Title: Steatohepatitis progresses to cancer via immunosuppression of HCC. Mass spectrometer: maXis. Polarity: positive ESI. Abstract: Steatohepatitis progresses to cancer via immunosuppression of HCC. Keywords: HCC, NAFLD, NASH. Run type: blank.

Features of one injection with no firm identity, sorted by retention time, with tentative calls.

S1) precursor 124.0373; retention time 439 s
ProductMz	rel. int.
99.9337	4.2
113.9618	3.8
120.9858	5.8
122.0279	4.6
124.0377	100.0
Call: Ion formula probably C4H7NNaO2+. A better scan would help confirm this.

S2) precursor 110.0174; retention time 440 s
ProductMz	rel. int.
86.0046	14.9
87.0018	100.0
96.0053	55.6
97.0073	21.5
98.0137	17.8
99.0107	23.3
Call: Reads as magnesium adduct ion (MgC2H7O2Na+).

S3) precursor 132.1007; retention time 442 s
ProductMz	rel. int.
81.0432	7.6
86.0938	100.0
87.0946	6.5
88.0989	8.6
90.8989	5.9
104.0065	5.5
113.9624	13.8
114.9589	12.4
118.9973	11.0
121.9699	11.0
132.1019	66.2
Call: The ion is C6H14NO2+. A better scan would help confirm this.

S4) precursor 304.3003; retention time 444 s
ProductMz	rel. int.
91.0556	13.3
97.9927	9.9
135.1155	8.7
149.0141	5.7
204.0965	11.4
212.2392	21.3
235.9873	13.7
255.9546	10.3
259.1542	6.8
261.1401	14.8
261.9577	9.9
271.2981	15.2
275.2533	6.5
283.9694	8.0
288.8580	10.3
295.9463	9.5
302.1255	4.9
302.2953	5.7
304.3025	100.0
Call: Ion formula probably C21H38N+.

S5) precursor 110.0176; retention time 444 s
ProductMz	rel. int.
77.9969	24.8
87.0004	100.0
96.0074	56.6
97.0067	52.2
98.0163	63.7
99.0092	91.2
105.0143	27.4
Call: Reads as magnesium adduct ion (MgC2H7O2Na+).

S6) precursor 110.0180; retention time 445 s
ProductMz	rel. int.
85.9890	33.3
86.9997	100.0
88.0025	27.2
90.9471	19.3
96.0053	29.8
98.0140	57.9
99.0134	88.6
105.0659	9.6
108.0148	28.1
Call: Reads as magnesium adduct ion (MgC2H7O2Na+). A better scan would help confirm this.

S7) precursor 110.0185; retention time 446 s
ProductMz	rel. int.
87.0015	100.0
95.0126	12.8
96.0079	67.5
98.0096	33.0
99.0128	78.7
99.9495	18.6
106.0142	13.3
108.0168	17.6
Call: Reads as magnesium adduct ion (MgC2H7O2Na+).

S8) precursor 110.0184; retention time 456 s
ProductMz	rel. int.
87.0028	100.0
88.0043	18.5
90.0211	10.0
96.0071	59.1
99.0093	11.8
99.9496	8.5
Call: Reads as magnesium adduct ion (MgC2H7O2Na+). A better scan would help confirm this.
